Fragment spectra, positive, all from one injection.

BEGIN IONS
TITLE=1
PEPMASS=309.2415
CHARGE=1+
277.2158 100 C18H29O2+ (CH4O lost)
161.1326 20 C12H17+
157.1012 19 C12H13+
147.1167 27 C11H15+
145.1012 25 C11H13+
135.1169 27 C10H15+
133.1012 38 C10H13+
131.0855 19 C10H11+
125.0961 34 C8H13O+
121.1012 71 C9H13+
119.0856 42 C9H11+
109.1012 45 C8H13+
107.0855 54 C8H11+
105.0699 46 C8H9+
97.1012 32 C7H13+
95.0855 55 C7H11+
95.0492 44 C6H7O+
93.0699 72 C7H9+
91.0542 32 C7H7+
83.0857 25 C6H11+
81.0700 72 C6H9+
79.0544 43 C6H7+
END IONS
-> Probably FA 18:3;O methyl ester, C19H32O3, as [M+H]+. RT = 748 s

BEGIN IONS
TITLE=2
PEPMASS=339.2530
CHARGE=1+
293.2106 100 C18H29O3+ (C2H6O lost)
275.2003 41 C18H27O2+ (C2H8O2 lost)
237.1484 20 C14H21O3+
203.1278 12 C10H19O4+
155.1070 10 C9H15O2+
151.1118 12 C10H15O+
139.1118 18 C9H15O+
135.0804 12 C9H11O+
131.0856 10 C10H11+
121.1012 18 C9H13+
119.0856 10 C9H11+
111.0440 12 C6H7O2+
109.1012 15 C8H13+
107.0856 16 C8H11+
101.0961 16 C6H13O+
97.1012 12 C7H13+
95.0855 29 C7H11+
95.0492 31 C6H7O+
93.0699 24 C7H9+
91.0543 11 C7H7+
81.0700 26 C6H9+
79.0544 16 C6H7+
END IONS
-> A weak lead: FA 18:3;O2 ethyl ester, C20H34O4, [M+H]+. RT = 739 s

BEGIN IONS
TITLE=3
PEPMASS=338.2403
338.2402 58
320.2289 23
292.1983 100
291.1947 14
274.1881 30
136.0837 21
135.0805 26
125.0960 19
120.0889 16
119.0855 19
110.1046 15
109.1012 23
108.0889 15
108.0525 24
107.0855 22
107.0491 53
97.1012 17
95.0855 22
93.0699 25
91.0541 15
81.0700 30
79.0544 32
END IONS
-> C20H33O4+; most likely C20H32O4 as [M+H]+. No structure assigned. The selected precursor is its M+1 isotope peak. RT = 763 s

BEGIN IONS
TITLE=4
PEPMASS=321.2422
321.2424 16 C20H33O3+ (precursor)
275.2003 92 C18H27O2+ (C2H6O lost)
257.1900 17 C18H25O+ (C2H8O2 lost)
217.1437 27
149.0962 45 C10H13O+
147.1169 18 C11H15+
145.1012 22 C11H13+
135.0804 15 C9H11O+
133.1012 23 C10H13+
131.0856 16 C10H11+
125.0961 39 C8H13O+
119.0855 22 C9H11+
107.0855 100 C8H11+
105.0699 31 C8H9+
97.1012 30 C7H13+
97.0648 15 C6H9O+
95.0855 16 C7H11+
93.0699 28 C7H9+
91.0543 22 C7H7+
83.0857 15 C6H11+
81.0701 25 C6H9+
79.0544 41 C6H7+
END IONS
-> A weak lead: FA 18:4;O ethyl ester, C20H32O3, [M+H]+. RT = 722 s

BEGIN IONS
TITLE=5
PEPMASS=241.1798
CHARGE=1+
195.1379 25 C12H19O2+ (C2H6O lost)
177.1275 20 C12H17O+ (C2H8O2 lost)
159.1170 40 C12H15+ (C2H10O3 lost)
149.1327 79 C11H17+ (C3H8O3 lost)
135.1169 24 C10H15+
133.1013 15
131.0856 19 C10H11+
121.1013 22 C9H13+
117.0699 17 C9H9+
111.0804 10 C7H11O+
107.0856 40 C8H11+
105.0699 11 C8H9+
99.0803 8 C6H11O+
97.0649 15 C6H9O+
95.0856 31 C7H11+
93.0700 71 C7H9+
91.0543 19 C7H7+
85.0650 21 C5H9O+
83.0857 19 C6H11+
83.0495 8 C5H7O+
81.0701 100 C6H9+
79.0545 32 C6H7+
END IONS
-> A weak lead: FA 12:2;O ethyl ester, C14H24O3, [M+H]+. RT = 721 s

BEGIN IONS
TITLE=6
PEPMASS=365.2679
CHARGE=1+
365.2691 100 C22H37O4+ (precursor)
347.2587 55 C22H35O3+ (H2O lost)
319.2264 14 C20H31O3+ (C2H6O lost)
273.1846 13
263.2005 13 C17H27O2+
137.0961 11 C9H13O+
135.1169 13 C10H15+
135.0804 17 C9H11O+
133.1012 10 C10H13+
123.0802 11 C8H11O+
121.1012 11 C9H13+
119.0856 16 C9H11+
109.1011 22 C8H13+
109.0648 11 C7H9O+
107.0855 20 C8H11+
105.0699 11 C8H9+
97.0648 23 C6H9O+
95.0855 23 C7H11+
93.0699 19 C7H9+
85.0649 15 C5H9O+
81.0700 20 C6H9+
79.0544 13 C6H7+
END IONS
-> A weak lead: FA 20:4;O2 ethyl ester, C22H36O4, [M+H]+. RT = 756 s

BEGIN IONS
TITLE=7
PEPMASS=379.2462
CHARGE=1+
379.2457 100 C20H36NaO5+ (precursor)
347.2588 12
315.1945 5
287.1638 6
223.1305 4 C11H20NaO3+
197.1537 6 C12H21O2+
183.1377 7 C11H19O2+
181.1229 4 C11H17O2+
147.1169 4 C11H15+
135.1169 8 C10H15+
123.0804 4 C8H11O+
119.0856 5 C9H11+
109.1011 5 C8H13+
107.0856 5 C8H11+
105.0703 4 C8H9+
101.0961 7 C6H13O+
95.0856 11 C7H11+
93.0700 7 C7H9+
91.0543 6 C7H7+
81.0700 14 C6H9+
79.0544 4 C6H7+
71.0496 4 C4H7O+
END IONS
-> C20H36NaO5+; most likely C20H36O5 as [M+Na]+. No structure assigned. A better scan would help confirm this. RT = 724 s

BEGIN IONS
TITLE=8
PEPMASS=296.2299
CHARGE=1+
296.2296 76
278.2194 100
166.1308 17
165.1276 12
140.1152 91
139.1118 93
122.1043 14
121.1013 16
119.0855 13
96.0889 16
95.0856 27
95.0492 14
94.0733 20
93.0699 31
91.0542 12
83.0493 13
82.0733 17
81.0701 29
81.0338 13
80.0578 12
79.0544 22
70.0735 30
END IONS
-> Ion formula C18H31O3+; adduct and structure open. The selected precursor is its M+1 isotope peak. RT = 718 s

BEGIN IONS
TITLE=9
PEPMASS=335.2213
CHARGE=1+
335.2197 16 C20H31O4+ (precursor)
289.1794 100 C18H25O3+ (C2H6O lost)
271.1692 33 C18H23O2+ (C2H8O2 lost)
233.1536 22 C15H21O2+
217.1436 14 C11H21O4+
215.1434 15 C15H19O+
159.0806 68 C11H11O+
153.0911 18 C9H13O2+
135.0805 35 C9H11O+
125.0962 45 C8H13O+
121.0648 11 C8H9O+
119.0856 14 C9H11+
117.0700 13 C9H9+
109.1012 14 C8H13+
107.0855 34 C8H11+
107.0492 19 C7H7O+
97.1012 42 C7H13+
93.0700 21 C7H9+
91.0542 16 C7H7+
83.0857 14 C6H11+
81.0700 20 C6H9+
79.0544 38 C6H7+
END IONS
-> A weak lead: FA 18:5;O2 ethyl ester, C20H30O4, [M+H]+. RT = 731 s

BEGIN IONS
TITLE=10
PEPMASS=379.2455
379.2455 100 C20H36NaO5+ (precursor)
347.2585 27
317.2450 8 C19H34NaO2+ (CH2O3 lost)
253.1411 5 C12H22NaO4+
223.1308 5 C11H20NaO3+
177.1277 5 C12H17O+
149.0599 5 C9H9O2+
135.1169 6 C10H15+
135.0804 8 C9H11O+
133.1011 5 C10H13+
123.0803 5 C8H11O+
119.0856 6 C9H11+
109.1012 9 C8H13+
109.0648 4 C7H9O+
107.0855 9 C8H11+
105.0700 6 C8H9+
101.0962 8 C6H13O+
95.0855 11 C7H11+
93.0699 9 C7H9+
91.0542 6 C7H7+
81.0701 13 C6H9+
79.0544 5 C6H7+
END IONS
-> Ion formula probably C20H36NaO5+. RT = 742 s.
Structure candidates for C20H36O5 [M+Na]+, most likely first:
  CCC1OC(=O)C(C)C(O)C(C)C(O)C(C)CC(C)C(=O)CCC1C 0.09
  CCC1OC(=O)C(C)C(O)C(C)C(O)C(C)CCC(=O)C(C)CC1C 0.06
  CCC1OC(=O)C(C)C(O)C(C)CC(C)CC(C)C(=O)CC(O)C1C 0.05
  CCC1OC(=O)C(C)C(O)C(C)CC(C)CCC(=O)C(C)C(O)C1C 0.04
  something else 0.76

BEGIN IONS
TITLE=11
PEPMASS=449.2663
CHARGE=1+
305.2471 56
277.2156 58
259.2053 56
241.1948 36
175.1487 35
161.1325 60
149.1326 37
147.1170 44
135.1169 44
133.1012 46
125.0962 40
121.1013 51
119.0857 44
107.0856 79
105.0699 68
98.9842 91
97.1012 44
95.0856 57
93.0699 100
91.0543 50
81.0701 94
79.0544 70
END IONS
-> By mass alone: 161.1325 C12H17+, 149.1326 C11H17+, 147.1170 C11H15+, 135.1169 C10H15+, 133.1012 C10H13+, 125.0962 C8H13O+, 121.1013 C9H13+, 119.0857 C9H11+, 107.0856 C8H11+, 105.0699 C8H9+, 97.1012 C7H13+, 95.0856 C7H11+, 93.0699 C7H9+, 91.0543 C7H7+, 81.0701 C6H9+, 79.0544 C6H7+. Often a marker: 91.0543 (benzyl or tropylium); isomers are possible. Formula candidates: C22H42O7P+ 0.35. RT = 734 s

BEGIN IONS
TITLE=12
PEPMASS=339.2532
321.2414 36 C20H33O3+ (H2O lost)
293.2105 100 C18H29O3+ (C2H6O lost)
275.2003 93 C18H27O2+ (C2H8O2 lost)
145.1011 29 C11H13+
133.1011 36 C10H13+
131.0854 30 C10H11+
125.0959 25 C8H13O+
121.1011 47 C9H13+
119.0855 44 C9H11+
109.1012 62 C8H13+
107.0855 50 C8H11+
105.0699 48 C8H9+
97.1012 26 C7H13+
95.0855 72 C7H11+
95.0491 29 C6H7O+
93.0699 64 C7H9+
91.0542 39 C7H7+
87.0805 28 C5H11O+
83.0857 25 C6H11+
83.0493 34 C5H7O+
81.0700 72 C6H9+
79.0544 41 C6H7+
END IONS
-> A weak lead: FA 18:3;O2 ethyl ester, C20H34O4, [M+H]+. RT = 759 s

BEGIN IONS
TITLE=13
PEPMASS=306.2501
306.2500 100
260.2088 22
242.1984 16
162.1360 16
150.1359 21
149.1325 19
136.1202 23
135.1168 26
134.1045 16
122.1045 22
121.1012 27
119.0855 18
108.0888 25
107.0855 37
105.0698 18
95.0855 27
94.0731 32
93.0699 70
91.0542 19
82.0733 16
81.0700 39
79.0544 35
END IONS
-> Ion formula C20H33O2+; adduct and structure open. The selected precursor is its M+1 isotope peak. RT = 763 s

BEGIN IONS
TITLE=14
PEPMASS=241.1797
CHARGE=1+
195.1381 51 C12H19O2+ (C2H6O lost)
185.1327 15
177.1274 35 C12H17O+ (C2H8O2 lost)
171.1176 17 C13H15+ (CH10O3 lost)
167.1432 21 C11H19O+ (C3H6O2 lost)
159.1169 51 C12H15+ (C2H10O3 lost)
149.1325 97 C11H17+ (C3H8O3 lost)
135.1168 35 C10H15+
133.1011 19
131.0854 30 C10H11+
121.1012 35 C9H13+
117.0698 25 C9H9+
111.0804 16 C7H11O+
107.0855 51 C8H11+
97.0648 23 C6H9O+
95.0855 39 C7H11+
93.0699 90 C7H9+
91.0541 23 C7H7+
85.0649 28 C5H9O+
83.0856 19 C6H11+
81.0700 100 C6H9+
79.0543 39 C6H7+
END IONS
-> A weak lead: FA 12:2;O ethyl ester, C14H24O3, [M+H]+. RT = 747 s

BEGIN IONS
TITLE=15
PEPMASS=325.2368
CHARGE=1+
307.2261 15 C19H31O3+ (H2O lost)
293.2107 79 C18H29O3+ (CH4O lost)
275.2000 45 C18H27O2+ (CH6O2 lost)
177.1275 24 C12H17O+
161.0961 14 C11H13O+
155.1067 71 C9H15O2+
151.1117 68 C10H15O+
139.1115 21 C9H15O+
137.0961 38 C9H13O+
133.1012 21 C10H13+
121.1011 14 C9H13+
119.0855 32 C9H11+
109.1012 53 C8H13+
107.0857 14 C8H11+
99.0805 42 C6H11O+
95.0855 100 C7H11+
95.0492 15 C6H7O+
93.0699 45 C7H9+
91.0542 21 C7H7+
81.0700 33 C6H9+
79.0545 15 C6H7+
71.0858 48 C5H11+
END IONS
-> A weak lead: FA 18:3;O2 methyl ester, C19H32O4, [M+H]+. RT = 746 s

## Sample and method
Organism or sample type: Solanum lycopersicum
MS platform: Q Exactive
Preparation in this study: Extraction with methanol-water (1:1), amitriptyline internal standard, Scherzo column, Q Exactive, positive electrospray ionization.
Run details: method: Scherzo column, positive ESI, Q Exactive; time: 24h; extract: methanol-water (1:1); material: Seedling
Data set: Tomato Endophyte Positive Mode
